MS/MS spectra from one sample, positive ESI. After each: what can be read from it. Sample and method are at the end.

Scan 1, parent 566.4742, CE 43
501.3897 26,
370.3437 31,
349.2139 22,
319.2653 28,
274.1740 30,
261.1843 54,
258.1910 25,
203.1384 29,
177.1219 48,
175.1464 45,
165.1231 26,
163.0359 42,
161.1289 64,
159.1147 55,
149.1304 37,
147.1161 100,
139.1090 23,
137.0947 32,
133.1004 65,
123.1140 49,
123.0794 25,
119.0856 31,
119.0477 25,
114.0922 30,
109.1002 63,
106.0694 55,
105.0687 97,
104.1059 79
By mass alone: 147.1161 C11H15+, 137.0947 C9H13O+, 133.1004 C10H13+, 123.0794 C8H11O+, 119.0477 C8H7O+, 109.1002 C8H13+, 105.0687 C8H9+, 104.1059 C5H14NO+. Possible markers: 104.1059 (choline). Retention time: 10.2 min.

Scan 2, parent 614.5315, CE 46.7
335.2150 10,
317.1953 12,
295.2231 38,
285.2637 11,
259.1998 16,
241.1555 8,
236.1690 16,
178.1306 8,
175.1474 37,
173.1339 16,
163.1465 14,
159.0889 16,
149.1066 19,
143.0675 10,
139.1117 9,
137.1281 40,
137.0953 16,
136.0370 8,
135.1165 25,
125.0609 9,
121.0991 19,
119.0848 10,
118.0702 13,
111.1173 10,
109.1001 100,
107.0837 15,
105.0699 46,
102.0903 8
By mass alone: 163.1465 C12H19+, 149.1066 C9H13N2+, 137.0953 C9H13O+, 119.0848 C9H11+, 109.1001 C8H13+, 102.0903 C5H12NO+. Retention time: 10.2 min.

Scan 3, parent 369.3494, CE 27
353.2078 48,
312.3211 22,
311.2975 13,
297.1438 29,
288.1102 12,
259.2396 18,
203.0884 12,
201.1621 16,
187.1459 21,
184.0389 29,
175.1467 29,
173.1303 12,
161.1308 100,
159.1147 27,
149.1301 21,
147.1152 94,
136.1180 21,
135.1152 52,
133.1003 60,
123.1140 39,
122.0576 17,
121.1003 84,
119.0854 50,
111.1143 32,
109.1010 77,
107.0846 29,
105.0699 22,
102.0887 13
Ion formula probably C27H45+. Class: Steroids and steroid derivatives. Retention time: 10.3 min.
Fragment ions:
- 259.2396 C19H31+
- 201.1621 C15H21+
- 187.1459 C14H19+
- 175.1467 C13H19+
- 173.1303 C13H17+
- 161.1308 C12H17+
- 159.1147 C12H15+
- 147.1152 C11H15+
- 135.1152 C10H15+
- 133.1003 C10H13+
- 121.1003 C9H13+
- 119.0854 C9H11+
- 109.1010 C8H13+
- 107.0846 C8H11+
- 105.0699 C8H9+

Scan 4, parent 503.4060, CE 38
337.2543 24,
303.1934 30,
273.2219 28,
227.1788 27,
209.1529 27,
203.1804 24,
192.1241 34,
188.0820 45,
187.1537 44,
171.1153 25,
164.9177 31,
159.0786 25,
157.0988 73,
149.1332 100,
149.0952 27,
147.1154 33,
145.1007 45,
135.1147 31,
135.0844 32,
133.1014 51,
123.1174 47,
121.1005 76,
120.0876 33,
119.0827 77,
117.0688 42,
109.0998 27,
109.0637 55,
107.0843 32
Ion formula probably C32H55O4+. This scan alone may not settle the call. Retention time: 10.3 min.

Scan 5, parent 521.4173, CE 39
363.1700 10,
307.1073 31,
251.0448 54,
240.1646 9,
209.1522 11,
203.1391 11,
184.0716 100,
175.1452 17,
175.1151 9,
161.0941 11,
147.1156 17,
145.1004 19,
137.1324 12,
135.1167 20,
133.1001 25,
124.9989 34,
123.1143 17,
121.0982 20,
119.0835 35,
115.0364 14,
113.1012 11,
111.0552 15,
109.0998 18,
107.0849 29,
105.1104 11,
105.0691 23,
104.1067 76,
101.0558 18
By mass alone: 147.1156 C11H15+, 145.1004 C11H13+, 133.1001 C10H13+, 107.0849 C8H11+, 105.0691 C8H9+. Retention time: 10.3 min.

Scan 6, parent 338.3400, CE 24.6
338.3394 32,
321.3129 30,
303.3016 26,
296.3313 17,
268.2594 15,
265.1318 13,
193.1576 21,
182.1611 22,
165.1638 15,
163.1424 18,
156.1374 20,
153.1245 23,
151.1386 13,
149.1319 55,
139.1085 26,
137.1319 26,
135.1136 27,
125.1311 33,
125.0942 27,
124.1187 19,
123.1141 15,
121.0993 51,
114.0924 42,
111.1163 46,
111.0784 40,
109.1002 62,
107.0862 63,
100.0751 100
Likely the lipid FA 22:1 amide (C22H43NO, [M+H]+). This scan alone may not settle the call. Retention time: 10.3 min.
Fragment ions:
- 338.3394 C22H44NO+ (precursor)
- 321.3129 C22H41O+
- 303.3016 C22H39+
- 156.1374 C9H18NO+
- 149.1319 C11H17+
- 137.1319 C10H17+
- 125.1311 C9H17+
- 125.0942 C8H13O+
- 121.0993 C9H13+
- 111.1163 C8H15+
- 109.1002 C8H13+
- 100.0751 C5H10NO+

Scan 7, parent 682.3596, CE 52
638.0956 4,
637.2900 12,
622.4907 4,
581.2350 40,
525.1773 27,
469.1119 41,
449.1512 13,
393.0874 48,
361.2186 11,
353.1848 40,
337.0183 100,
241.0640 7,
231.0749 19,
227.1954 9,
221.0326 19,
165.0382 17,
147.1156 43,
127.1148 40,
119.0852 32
By mass alone: 147.1156 C11H15+. Retention time: 10.3 min.

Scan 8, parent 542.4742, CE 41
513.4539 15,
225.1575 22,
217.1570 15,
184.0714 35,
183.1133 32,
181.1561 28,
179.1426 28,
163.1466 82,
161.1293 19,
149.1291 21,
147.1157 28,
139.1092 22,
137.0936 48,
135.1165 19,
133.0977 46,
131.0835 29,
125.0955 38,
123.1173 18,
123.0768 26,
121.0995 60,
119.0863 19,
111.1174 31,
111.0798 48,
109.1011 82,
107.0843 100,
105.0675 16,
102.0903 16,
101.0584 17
By mass alone: 163.1466 C12H19+, 147.1157 C11H15+, 125.0955 C8H13O+, 111.0798 C7H11O+, 107.0843 C8H11+, 102.0903 C5H12NO+. Retention time: 10.3 min.

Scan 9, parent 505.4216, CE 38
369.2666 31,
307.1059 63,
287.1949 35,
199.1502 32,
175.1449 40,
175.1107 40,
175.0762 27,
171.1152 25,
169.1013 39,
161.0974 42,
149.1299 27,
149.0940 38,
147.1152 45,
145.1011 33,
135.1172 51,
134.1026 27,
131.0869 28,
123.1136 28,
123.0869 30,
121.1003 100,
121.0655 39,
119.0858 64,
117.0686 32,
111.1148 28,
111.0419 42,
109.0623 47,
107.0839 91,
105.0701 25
Ion formula probably C32H57O4+. This scan alone may not settle the call. Retention time: 10.3 min.

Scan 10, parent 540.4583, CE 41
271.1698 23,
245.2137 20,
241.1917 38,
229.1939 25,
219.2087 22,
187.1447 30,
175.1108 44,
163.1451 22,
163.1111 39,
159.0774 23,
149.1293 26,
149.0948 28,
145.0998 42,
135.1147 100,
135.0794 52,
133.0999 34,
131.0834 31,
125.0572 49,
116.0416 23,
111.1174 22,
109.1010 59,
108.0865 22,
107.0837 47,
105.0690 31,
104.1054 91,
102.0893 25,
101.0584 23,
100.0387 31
By mass alone: 149.0948 C10H13O+, 145.0998 C11H13+, 135.0794 C9H11O+, 133.0999 C10H13+, 105.0690 C8H9+, 101.0584 C5H9O2+, 100.0387 C4H6NO2+. Retention time: 10.3 min.

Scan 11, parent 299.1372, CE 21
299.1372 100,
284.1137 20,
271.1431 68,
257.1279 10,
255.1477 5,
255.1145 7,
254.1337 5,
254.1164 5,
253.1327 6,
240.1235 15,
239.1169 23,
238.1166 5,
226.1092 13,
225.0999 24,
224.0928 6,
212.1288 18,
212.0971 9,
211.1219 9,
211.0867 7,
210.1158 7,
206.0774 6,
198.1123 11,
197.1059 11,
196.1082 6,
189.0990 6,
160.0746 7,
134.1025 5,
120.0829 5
Likely formula C17H18N2O3 ([M+H]+, ion C17H19N2O3+). This scan alone may not settle the call. Retention time: 10.4 min.
Fragment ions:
- 299.1372 C17H19N2O3+ (precursor)
- 284.1137 C16H16N2O3+•
- 255.1477 C16H19N2O+
- 254.1164 C16H16NO2+
- 240.1235 C15H16N2O+•
- 239.1169 C15H15N2O+
- 225.0999 C14H13N2O+
- 212.1288 C14H16N2+•
- 211.1219 C14H15N2+
- 197.1059 C13H13N2+
- 160.0746 C10H10NO+

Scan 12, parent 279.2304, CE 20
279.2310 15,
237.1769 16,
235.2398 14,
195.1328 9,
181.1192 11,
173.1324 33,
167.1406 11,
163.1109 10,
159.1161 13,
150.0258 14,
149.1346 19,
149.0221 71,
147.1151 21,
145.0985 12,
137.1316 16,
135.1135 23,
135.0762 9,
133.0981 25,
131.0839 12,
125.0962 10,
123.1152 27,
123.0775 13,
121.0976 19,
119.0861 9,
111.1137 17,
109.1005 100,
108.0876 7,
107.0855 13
The ion is C18H31O2+. This scan alone may not settle the call. Some main peaks are unassigned, so the spectrum may be mixed. Retention time: 10.4 min.

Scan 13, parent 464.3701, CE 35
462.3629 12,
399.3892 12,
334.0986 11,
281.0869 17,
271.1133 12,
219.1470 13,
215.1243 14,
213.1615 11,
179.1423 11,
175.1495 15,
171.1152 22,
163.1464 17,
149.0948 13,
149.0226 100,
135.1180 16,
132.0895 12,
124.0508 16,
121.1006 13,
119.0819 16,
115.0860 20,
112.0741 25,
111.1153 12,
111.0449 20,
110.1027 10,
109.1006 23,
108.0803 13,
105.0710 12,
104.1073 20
Ion formula probably C28H50NO4+. This scan alone may not settle the call. Retention time: 10.4 min.
Fragment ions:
- 213.1615 C16H21+
- 179.1423 C12H19O+
- 171.1152 C13H15+
- 163.1464 C12H19+
- 149.0948 C10H13O+
- 149.0226 C8H5O3+
- 124.0508 C7H8O2+•
- 121.1006 C9H13+
- 112.0741 C6H10NO+
- 111.1153 C8H15+
- 109.1006 C8H13+
- 108.0803 C7H10N+

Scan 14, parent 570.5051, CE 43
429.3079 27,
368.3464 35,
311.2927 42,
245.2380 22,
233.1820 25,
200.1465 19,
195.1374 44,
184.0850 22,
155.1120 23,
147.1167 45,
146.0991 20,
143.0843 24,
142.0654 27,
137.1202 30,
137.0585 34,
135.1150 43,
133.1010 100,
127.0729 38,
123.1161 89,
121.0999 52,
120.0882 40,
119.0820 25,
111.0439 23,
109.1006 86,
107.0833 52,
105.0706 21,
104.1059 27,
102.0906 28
By mass alone: 143.0843 C11H11+, 137.0585 C8H9O2+, 123.1161 C9H15+, 121.0999 C9H13+, 109.1006 C8H13+, 104.1059 C5H14NO+, 102.0906 C5H12NO+. Possible markers: 104.1059 (choline). Retention time: 10.4 min.

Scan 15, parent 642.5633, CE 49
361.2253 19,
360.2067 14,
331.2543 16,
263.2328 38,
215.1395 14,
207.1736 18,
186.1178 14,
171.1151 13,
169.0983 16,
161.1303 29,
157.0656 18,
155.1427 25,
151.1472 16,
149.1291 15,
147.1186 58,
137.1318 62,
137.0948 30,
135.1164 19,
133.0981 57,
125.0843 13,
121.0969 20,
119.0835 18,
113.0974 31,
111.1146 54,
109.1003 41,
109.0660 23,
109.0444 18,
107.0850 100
Ion formula probably C38H76NO6+. This scan alone may not settle the call. Retention time: 10.5 min.

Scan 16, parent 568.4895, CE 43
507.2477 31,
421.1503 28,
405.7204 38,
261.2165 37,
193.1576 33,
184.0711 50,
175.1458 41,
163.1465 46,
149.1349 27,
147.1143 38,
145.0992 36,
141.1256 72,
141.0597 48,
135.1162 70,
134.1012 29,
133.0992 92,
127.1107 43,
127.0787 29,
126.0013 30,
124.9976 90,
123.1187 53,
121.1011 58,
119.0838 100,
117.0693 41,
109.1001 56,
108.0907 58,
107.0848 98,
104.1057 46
By mass alone: 163.1465 C12H19+, 127.1107 C8H15O+, 117.0693 C9H9+, 109.1001 C8H13+, 107.0848 C8H11+, 104.1057 C5H14NO+. Possible markers: 104.1057 (choline). Retention time: 10.5 min.

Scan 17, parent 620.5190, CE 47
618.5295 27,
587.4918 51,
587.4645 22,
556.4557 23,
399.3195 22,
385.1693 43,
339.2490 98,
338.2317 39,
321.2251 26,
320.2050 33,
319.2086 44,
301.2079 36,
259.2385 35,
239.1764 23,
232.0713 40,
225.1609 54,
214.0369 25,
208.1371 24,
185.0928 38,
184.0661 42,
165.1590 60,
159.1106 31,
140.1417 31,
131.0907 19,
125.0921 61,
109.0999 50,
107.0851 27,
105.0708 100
By mass alone: 109.0999 C8H13+, 107.0851 C8H11+. Retention time: 10.5 min.

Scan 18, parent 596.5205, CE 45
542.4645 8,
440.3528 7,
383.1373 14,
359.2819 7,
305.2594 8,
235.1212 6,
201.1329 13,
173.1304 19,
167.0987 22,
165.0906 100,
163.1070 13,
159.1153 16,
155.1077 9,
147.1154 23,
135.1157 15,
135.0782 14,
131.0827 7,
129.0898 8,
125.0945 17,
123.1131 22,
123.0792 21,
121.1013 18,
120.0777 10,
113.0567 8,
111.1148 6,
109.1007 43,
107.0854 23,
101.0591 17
By mass alone: 159.1153 C12H15+, 147.1154 C11H15+, 135.1157 C10H15+, 129.0898 C7H13O2+, 123.0792 C8H11O+, 109.1007 C8H13+, 101.0591 C5H9O2+. Retention time: 10.5 min.

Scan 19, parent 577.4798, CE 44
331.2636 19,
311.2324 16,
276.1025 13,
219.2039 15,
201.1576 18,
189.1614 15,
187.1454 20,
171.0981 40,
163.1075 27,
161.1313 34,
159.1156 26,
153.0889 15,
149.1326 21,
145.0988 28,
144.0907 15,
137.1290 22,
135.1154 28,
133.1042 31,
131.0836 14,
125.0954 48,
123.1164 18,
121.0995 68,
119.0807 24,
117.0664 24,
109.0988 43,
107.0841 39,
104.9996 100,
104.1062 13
By mass alone: 161.1313 C12H17+, 159.1156 C12H15+, 135.1154 C10H15+, 125.0954 C8H13O+, 119.0807 C4H11N2O2+, 104.1062 C5H14NO+. Retention time: 10.5 min.

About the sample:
Organism or sample type: Homo sapiens
Instrument: Agilent 6550 QTOF
Sample: method: RPLC positive mode; material: follicular fluid; fertility status: Control; sample source: Follicular fluid
Study: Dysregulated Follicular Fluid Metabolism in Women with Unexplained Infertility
